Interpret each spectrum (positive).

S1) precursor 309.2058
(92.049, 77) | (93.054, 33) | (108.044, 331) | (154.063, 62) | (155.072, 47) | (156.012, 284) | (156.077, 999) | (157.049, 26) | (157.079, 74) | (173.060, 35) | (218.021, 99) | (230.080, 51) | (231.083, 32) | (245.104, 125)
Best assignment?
Fragments with one fitting formula: 92.049 C6H6N+. No formula scored well. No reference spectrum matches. Elutes at 3.9 min.

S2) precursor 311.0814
(92.050, 199) C6H6N+ | (108.044, 381) C6H6NO+ | (127.050, 37) | (141.053, 39) | (154.061, 90) C6H8N3O2+ (loss of C6H7NO2S) | (155.068, 75) | (156.012, 388) C6H6NO2S+ (loss of C6H9N3O2) | (156.077, 999) C6H10N3O2+ (loss of C6H5NO2S) | (157.080, 62) | (173.059, 84) | (218.022, 74) C6H8N3O4S+ (loss of C6H7N) | (230.081, 50) | (245.104, 116) C12H13N4O2+ (loss of H2O2S) | (311.081, 158) C12H15N4O4S+ precursor
Best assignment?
Likely Sulfadimethoxine, COc1cc(NS(=O)(=O)c2ccc(N)cc2)nc(OC)n1 (C12H14N4O4S, [M+H]+). Likely class: Benzene and substituted derivatives. Confidence 0.79. Elutes at 3.9 min.
Structure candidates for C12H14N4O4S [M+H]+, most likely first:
- Sulfadimethoxine, COc1cc(NS(=O)(=O)c2ccc(N)cc2)nc(OC)n1: 0.79
- sulphamoprine, COc1cc(OC)nc(NS(=O)(=O)c2ccc(N)cc2)n1: 0.09
- Sulfadoxine, COc1ncnc(NS(=O)(=O)c2ccc(N)cc2)c1OC: 0.05
- not listed: 0.07

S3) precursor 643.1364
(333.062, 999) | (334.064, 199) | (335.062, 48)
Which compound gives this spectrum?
Ion formula probably C24H28N8NaO8S2+. Confidence 0.79. Elutes at 3.9 min.

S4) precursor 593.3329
(343.166, 631) C19H23N2O4+ | (344.173, 999) C19H24N2O4+• | (345.177, 210) | (346.181, 28) | (468.249, 221) C26H34N3O5+ (loss of C7H11NO) | (469.256, 195) C26H35N3O5+• | (470.259, 53) | (591.317, 22) | (593.333, 363) C33H45N4O6+ precursor
Which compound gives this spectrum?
C33H45N4O6+; most likely C33H44N4O6 as [M+H]+. No structure assigned. Likely class: Tetrapyrroles and derivatives. Confidence 0.73. Elutes at 4.1 min.
Structure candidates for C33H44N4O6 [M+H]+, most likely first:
- CCC1=C(C)C(Cc2[nH]c(C=C3N=C(CC4NC(=O)C(C)C4CC)C(C)=C3CCC(=O)O)c(CCC(=O)O)c2C)NC1=O (in silico): 0.16
- not listed: 0.84

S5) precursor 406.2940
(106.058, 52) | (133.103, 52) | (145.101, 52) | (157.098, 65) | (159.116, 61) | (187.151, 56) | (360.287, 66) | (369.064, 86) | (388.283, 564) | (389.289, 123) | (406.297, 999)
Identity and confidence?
Ion formula probably C24H40NO4+. A better scan would help confirm this. Elutes at 4.1 min.

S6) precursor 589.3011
(299.139, 300) C17H19N2O3+ | (300.134, 66) C16H18N3O3+ | (333.187, 86) C23H25O2+ | (346.192, 97) C22H24N3O+ | (348.212, 193) C15H30N3O6+ | (392.200, 76) C28H26NO+ (loss of C5H15N3O5) | (405.206, 94) C26H29O4+ (loss of C7H12N4O2) | (406.215, 222) | (421.236, 170) | (464.218, 712) C26H30N3O5+ (loss of C7H11NO) | (465.226, 728) C28H33O6+ (loss of C5H8N4) | (466.234, 999) C26H32N3O5+ (loss of C7H9NO) | (467.239, 238) | (589.298, 184) C33H41N4O6+ precursor
Best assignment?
C33H41N4O6+; most likely C33H40N4O6 as [M+H]+. No structure assigned. Likely class: Tetrapyrroles and derivatives. Confidence 0.85. Elutes at 4.6 min.
Structure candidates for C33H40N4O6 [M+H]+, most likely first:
- CC=C1C(=CC2=NC(=Cc3[nH]c(CC4NC(=O)C(CC)=C4C)c(C)c3CCC(=O)O)C(CCC(=O)O)=C2C)NC(=O)C1C (in silico): 0.13
- not listed: 0.87

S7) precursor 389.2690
(133.101, 398) C10H13+ | (135.117, 313) C10H15+ | (145.102, 392) C11H13+ | (147.118, 568) C11H15+ | (159.117, 818) C12H15+ | (161.133, 438) C12H17+ | (173.133, 310) C13H17+ | (195.137, 262) | (199.149, 351) C15H19+ (loss of C9H18O4) | (213.163, 434) | (229.158, 256) C16H21O+ (loss of C8H16O3) | (335.236, 248) C24H31O+ (loss of 3 H2O) | (353.248, 484) C24H33O2+ (loss of 2 H2O) | (355.264, 999)
Annotation?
Composition C24H37O4+; not identified further. Likely class: Steroids and steroid derivatives. Confidence 0.99. Elutes at 4.9 min.

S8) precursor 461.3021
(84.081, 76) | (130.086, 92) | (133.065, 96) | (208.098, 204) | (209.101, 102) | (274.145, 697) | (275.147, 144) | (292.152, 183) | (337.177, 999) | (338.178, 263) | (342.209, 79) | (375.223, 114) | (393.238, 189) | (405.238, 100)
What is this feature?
C26H41N2O5+; most likely C26H40N2O5 as [M+H]+. No structure assigned. Elutes at 5.0 min.

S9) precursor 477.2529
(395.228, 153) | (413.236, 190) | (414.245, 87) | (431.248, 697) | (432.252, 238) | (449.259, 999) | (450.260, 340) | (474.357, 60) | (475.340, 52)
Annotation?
Neutral losses: CO to 449.259, CH2O2 to 431.248, CH2O2 + H2O to 413.236. No formula scored well. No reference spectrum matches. Elutes at 5.4 min.

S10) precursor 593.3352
(162.055, 81) C9H8NO2+ | (180.102, 999) C10H14NO2+ | (181.106, 111) | (208.066, 34) | (303.170, 327) C17H23N2O3+ | (304.172, 81) | (343.170, 35) | (470.266, 48) C26H36N3O5+ (loss of C7H9NO)
Identity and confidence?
Tentatively Urobilinogen, CCC1=C(C)C(Cc2[nH]c(Cc3[nH]c(CC4NC(=O)C(C)=C4CC)c(C)c3CCC(=O)O)c(CCC(=O)O)c2C)NC1=O (C33H44N4O6, [M+H]+). Likely class: Tetrapyrroles and derivatives. Confidence 0.63. Elutes at 5.4 min.
Structure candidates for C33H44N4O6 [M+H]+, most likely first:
- Urobilinogen, CCC1=C(C)C(Cc2[nH]c(Cc3[nH]c(CC4NC(=O)C(C)=C4CC)c(C)c3CCC(=O)O)c(CCC(=O)O)c2C)NC1=O: 0.63
- CCC1=C(C)C(Cc2[nH]c(Cc3[nH]c(CC4NC(=O)C(CC)=C4C)c(C)c3CCC(=O)O)c(CCC(=O)O)c2C)NC1=O: 0.06
- not listed: 0.31

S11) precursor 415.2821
(147.119, 21) | (149.133, 37) C11H17+ | (163.147, 27) C12H19+ | (175.148, 24) C13H19+ | (215.179, 23) C16H23+ | (216.181, 23) | (221.151, 25) C12H22NaO2+ (loss of C12H18O2) | (261.187, 29) | (339.264, 34) | (357.278, 173) C24H37O2+ (loss of H3NaO2) | (358.285, 52) | (395.222, 44) | (413.245, 56) | (415.282, 999) C24H40NaO4+ precursor
What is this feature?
C24H40NaO4+; most likely C24H40O4 as [M+Na]+. No structure assigned. Likely class: Steroids and steroid derivatives. A better scan would help confirm this. Confidence 0.85. Elutes at 6.0 min.
Structure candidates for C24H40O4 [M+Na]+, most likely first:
- Deoxycholic acid, CC(CCC(=O)O)C1CCC2C3CCC4CC(O)CCC4(C)C3CC(O)C12C: 0.38
- not listed: 0.62

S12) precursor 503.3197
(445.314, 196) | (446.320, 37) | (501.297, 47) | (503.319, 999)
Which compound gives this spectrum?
Ion formula probably C24H48NaO9+. Confidence 0.59. Elutes at 6.6 min.
Structure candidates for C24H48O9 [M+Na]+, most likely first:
- CCCCCCCCCCOCCOCCOCCOCCOCCOCCOCC(=O)O: 0.43
- not listed: 0.57

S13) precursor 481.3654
(95.085, 143) C7H11+ | (149.131, 159) | (161.132, 124) C12H17+ | (163.148, 235) C12H19+ | (189.166, 110) | (201.165, 102) C15H21+ | (203.178, 123) | (215.181, 134) | (221.191, 97) C15H25O+ | (229.197, 102) | (247.206, 143) C17H27O+ | (423.361, 182) | (441.378, 109) | (481.364, 999) C30H50NaO3+ precursor
Annotation?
C30H50NaO3+; most likely C30H50O3 as [M+Na]+. No structure assigned. Confidence 0.84. Elutes at 7.3 min.

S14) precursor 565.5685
(281.297, 155) | (282.280, 983) C18H36NO+ | (283.283, 223) | (284.289, 29) | (299.307, 236) C18H39N2O+ | (300.309, 40) | (309.326, 206) C20H41N2+ | (310.312, 999) C20H40NO+ | (311.314, 215) | (312.319, 42) | (327.338, 251) C20H43N2O+ | (328.339, 53) | (565.571, 35) C36H73N2O2+ precursor
What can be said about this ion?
Likely N-[2-(hexadecanoylamino)ethyl]octadecanamide, CCCCCCCCCCCCCCCCCC(=O)NCCNC(=O)CCCCCCCCCCCCCCC or a close isomer (C36H72N2O2, [M+H]+). Likely class: Fatty Acyls. Confidence 0.73. Elutes at 9.7 min.
Structure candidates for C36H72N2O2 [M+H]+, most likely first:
- N-[2-(hexadecanoylamino)ethyl]octadecanamide, CCCCCCCCCCCCCCCCCC(=O)NCCNC(=O)CCCCCCCCCCCCCCC: 0.73
- not listed: 0.27

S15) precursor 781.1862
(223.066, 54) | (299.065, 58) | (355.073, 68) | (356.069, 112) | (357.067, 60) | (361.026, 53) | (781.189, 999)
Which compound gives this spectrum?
Reads as siloxane background ion. Confidence 0.95. Elutes at 10.0 min.

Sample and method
Sample origin: Mus musculus
Instrument: maXis
Extract: 50% methanol
Treatment: DREADD stimulation
Latitude and longitude as deposited: 34.15 N, 118.14 W
Genotype: TH-Cre
Time: post-injection day 5
Method: C18 UHPLC maXis positive
Material: fecal pellet
Title: Caltech - Metabolomics Mouse Gut Samples
